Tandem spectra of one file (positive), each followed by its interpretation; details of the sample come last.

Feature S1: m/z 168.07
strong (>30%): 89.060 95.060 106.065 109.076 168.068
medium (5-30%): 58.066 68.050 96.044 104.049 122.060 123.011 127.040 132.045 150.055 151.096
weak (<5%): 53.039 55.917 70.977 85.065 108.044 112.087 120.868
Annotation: Fragments with one fitting formula: 109.076 C6H9N2+, 106.065 C7H8N+, 95.060 C5H7N2+, 89.060 C4H9O2+, 58.066 C3H8N+. Often a marker: 89.060 (polyethylene glycol unit); isomers are possible. No confident formula. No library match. tR 344 s.

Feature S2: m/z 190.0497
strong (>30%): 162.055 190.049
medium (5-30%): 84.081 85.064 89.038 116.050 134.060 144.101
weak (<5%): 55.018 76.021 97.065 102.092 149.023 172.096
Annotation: Fragments with one fitting formula: 116.050 C8H6N+, 89.038 C7H5+. No confident formula. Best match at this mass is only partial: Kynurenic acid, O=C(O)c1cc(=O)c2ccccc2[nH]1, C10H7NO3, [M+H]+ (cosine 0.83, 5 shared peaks). tR 340 s.

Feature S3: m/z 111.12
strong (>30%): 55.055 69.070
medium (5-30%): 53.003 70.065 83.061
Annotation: No confident formula. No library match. tR 342 s.

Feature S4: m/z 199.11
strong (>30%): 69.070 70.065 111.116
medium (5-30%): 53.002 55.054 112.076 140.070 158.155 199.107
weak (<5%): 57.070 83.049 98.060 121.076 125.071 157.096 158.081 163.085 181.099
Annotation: Fragments with one fitting formula: 112.076 C6H10NO+, 111.116 C8H15+, 69.070 C5H9+, 55.054 C4H7+. No confident formula. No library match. tR 344 s.

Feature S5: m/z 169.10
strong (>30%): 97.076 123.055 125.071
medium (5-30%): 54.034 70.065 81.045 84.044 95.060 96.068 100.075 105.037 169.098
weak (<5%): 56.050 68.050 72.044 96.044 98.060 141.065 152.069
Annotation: No confident formula. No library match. tR 342 s.

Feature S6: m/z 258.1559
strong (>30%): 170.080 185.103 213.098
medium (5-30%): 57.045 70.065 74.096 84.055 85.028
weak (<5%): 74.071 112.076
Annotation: Fragments with one fitting formula: 84.055 C3H6N3+, 74.096 C4H12N+, 70.065 C4H8N+, 57.045 C2H5N2+. No confident formula. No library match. tR 345 s.

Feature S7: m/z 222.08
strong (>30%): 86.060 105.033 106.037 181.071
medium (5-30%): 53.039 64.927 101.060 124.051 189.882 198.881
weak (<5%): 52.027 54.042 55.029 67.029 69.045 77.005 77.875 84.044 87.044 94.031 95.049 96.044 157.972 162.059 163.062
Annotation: Fragments with one fitting formula: 101.060 C5H9O2+, 86.060 C4H8NO+, 53.039 C4H5+. No confident formula. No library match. tR 345 s.

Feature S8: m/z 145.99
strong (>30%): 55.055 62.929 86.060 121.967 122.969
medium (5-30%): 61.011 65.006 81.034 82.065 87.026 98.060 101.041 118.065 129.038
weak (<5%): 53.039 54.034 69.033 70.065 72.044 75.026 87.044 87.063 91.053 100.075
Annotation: Reads as inorganic or metal-containing ion. This scan alone may not settle the call. Confidence 0.78. tR 342 s.

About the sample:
Species: Homo sapiens
Acquired on: Q Exactive
Extract: chloroform/methanol/water (1:3:1)
Smoking: NonSmoker
Method: pHILIC, Q Exactive, positive mode MS/MS
Clinical group: resistant hypertension patients
Material: urine
Project: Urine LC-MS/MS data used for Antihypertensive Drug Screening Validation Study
